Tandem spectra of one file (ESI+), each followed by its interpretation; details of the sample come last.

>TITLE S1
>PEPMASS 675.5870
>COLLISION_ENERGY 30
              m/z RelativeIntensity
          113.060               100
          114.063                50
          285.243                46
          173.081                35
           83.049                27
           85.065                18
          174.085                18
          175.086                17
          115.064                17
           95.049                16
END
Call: Fragments with one fitting formula: 173.081 C9H9N4+, 113.060 C6H9O2+, 95.049 C6H7O+, 85.065 C5H9O+, 83.049 C5H7O+. tR 14.9 min.

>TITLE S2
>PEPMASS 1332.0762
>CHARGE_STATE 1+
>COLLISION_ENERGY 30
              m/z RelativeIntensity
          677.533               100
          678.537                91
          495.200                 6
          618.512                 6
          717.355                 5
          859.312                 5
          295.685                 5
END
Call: The ion is C78H148NaO14+. Another ion of the same compound would help confirm this. Some main peaks are unassigned, so the spectrum may be mixed. tR 14.9 min.

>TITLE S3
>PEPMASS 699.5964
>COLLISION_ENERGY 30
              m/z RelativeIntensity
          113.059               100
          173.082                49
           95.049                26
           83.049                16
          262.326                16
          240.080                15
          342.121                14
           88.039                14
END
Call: Ion formula probably C41H80NO7+. The selected precursor is its M+1 isotope peak. tR 14.9 min.

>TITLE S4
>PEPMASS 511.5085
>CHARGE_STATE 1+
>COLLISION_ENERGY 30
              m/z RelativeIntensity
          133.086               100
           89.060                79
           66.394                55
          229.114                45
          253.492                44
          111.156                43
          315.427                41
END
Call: Ion formula probably C33H67O3+. This scan alone may not settle the call. Some main peaks are unassigned, so the spectrum may be mixed. tR 14.9 min.

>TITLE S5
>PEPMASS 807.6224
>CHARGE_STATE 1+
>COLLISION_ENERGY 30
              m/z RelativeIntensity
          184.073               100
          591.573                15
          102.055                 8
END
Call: A weak lead: PS O-37:1, C43H84NO9P, [M+NH4]+. This scan alone may not settle the call. tR 14.9 min.
Peaks:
102.055 = C4H8NO2+
184.073 = C5H15NO4P+

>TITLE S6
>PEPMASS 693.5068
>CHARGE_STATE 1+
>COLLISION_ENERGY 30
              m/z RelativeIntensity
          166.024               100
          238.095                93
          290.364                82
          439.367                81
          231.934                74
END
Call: Ion formula probably C39H74KO7+. Another ion of the same compound would help confirm this. tR 14.9 min.

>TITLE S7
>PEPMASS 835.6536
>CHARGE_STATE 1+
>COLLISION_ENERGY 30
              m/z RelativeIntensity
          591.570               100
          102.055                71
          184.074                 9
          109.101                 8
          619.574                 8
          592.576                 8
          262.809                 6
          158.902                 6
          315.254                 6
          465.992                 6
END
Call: Fragments with one fitting formula: 109.101 C8H13+, 102.055 C4H8NO2+. tR 14.9 min.

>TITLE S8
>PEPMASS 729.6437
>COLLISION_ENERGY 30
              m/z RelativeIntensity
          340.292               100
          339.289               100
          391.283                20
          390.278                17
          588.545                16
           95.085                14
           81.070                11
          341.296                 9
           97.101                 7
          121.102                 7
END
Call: Fragments with one fitting formula: 97.101 C7H13+, 95.085 C7H11+, 81.070 C6H9+. The spectrum may be mixed. tR 14.9 min.

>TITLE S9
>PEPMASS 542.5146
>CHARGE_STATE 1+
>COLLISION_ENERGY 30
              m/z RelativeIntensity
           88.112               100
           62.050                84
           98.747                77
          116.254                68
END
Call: Ion formula probably C33H68NO4+. This scan alone may not settle the call. Some main peaks are unassigned, so the spectrum may be mixed. tR 14.9 min.

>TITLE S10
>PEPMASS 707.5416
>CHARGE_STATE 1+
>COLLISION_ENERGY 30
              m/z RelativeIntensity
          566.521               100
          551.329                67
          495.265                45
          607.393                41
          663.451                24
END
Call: The ion is C38H77NO8P+. The selected precursor is its M+1 isotope peak. tR 14.9 min.

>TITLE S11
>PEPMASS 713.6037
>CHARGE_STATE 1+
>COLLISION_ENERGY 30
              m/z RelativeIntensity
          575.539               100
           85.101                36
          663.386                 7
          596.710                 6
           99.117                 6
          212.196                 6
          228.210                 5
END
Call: Ion formula probably C41H81N2O7+. Another ion of the same compound would help confirm this. tR 14.9 min.
Peaks:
85.101 = C6H13+
99.117 = C7H15+
575.539 = C38H71O3+

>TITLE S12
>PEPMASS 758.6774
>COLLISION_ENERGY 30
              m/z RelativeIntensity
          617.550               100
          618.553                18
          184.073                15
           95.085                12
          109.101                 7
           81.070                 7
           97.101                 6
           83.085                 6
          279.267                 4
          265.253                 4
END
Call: Ion formula probably C45H90NO7+. The selected precursor is its M+2 isotope peak. The spectrum may be mixed. tR 14.9 min.

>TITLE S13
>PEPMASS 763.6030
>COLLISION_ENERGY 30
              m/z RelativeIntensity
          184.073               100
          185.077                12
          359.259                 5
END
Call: Likely the lipid PC 34:0 (C42H84NO8P, [M+H]+). The selected precursor is its M+1 isotope peak. The spectrum may be mixed. tR 14.9 min.

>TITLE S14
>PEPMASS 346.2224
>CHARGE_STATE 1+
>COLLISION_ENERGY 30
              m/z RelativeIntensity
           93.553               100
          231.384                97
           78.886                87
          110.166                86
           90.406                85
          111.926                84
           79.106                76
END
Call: Ion formula probably C17H32NO6+. This scan alone may not settle the call. Some main peaks are unassigned, so the spectrum may be mixed. tR 14.9 min.

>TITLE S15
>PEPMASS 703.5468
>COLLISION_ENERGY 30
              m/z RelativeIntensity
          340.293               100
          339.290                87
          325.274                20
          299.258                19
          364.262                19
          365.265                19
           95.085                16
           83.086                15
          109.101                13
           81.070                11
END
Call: The ion is C39H77NO7P+. Class: Glycerophospholipids. The selected precursor is its M+1 isotope peak. tR 14.9 min.

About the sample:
Acquired on: Thermo Orbitrap ID-X Tribrid
Method: positive mode lipidomics, C18
Run type: pooled QC
Sample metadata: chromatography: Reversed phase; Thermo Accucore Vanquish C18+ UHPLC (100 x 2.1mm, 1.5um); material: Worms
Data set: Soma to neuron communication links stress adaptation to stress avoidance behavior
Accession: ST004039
